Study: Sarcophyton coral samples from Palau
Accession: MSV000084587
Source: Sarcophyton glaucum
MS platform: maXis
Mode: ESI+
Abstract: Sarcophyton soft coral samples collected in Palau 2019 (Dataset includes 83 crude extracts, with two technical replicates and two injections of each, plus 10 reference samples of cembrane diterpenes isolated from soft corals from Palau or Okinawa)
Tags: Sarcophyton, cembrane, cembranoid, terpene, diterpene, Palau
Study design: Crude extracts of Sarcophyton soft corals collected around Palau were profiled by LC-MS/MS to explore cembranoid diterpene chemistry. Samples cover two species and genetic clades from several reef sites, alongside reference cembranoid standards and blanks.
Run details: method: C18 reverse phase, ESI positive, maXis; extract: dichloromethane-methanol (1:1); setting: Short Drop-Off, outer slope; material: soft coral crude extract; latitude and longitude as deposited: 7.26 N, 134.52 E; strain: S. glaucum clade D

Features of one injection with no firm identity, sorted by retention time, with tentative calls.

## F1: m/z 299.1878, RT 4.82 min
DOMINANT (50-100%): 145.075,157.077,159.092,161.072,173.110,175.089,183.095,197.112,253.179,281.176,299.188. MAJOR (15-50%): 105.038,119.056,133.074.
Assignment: Mass differences fit H2O to 281.176.

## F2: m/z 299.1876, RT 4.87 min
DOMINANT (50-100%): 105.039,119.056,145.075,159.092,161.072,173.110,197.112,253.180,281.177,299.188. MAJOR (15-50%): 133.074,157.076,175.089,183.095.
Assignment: Mass differences fit H2O to 281.177.

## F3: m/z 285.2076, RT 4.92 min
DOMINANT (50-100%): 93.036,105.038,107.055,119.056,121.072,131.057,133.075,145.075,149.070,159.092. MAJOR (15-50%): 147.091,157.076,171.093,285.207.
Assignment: No confident match or formula.

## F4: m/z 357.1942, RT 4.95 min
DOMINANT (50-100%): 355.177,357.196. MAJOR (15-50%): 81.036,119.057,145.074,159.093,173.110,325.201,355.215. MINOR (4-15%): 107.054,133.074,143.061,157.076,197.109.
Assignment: By mass alone: 143.061 C9H7N2+.

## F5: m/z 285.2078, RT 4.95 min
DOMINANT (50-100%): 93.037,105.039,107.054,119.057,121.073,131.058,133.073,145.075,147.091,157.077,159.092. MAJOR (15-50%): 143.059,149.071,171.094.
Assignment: No confident match or formula.

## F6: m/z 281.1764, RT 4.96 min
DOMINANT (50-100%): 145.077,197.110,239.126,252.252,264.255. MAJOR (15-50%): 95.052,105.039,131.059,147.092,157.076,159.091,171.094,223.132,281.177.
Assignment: By mass alone: 145.077 C9H9N2+.

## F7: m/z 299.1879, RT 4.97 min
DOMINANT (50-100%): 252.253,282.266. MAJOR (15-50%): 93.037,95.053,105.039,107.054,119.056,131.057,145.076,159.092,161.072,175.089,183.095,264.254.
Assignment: By mass alone: 145.076 C9H9N2+.

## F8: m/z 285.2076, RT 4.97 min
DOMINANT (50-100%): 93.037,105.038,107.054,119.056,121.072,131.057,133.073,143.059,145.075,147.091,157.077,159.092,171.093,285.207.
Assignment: Unknown.
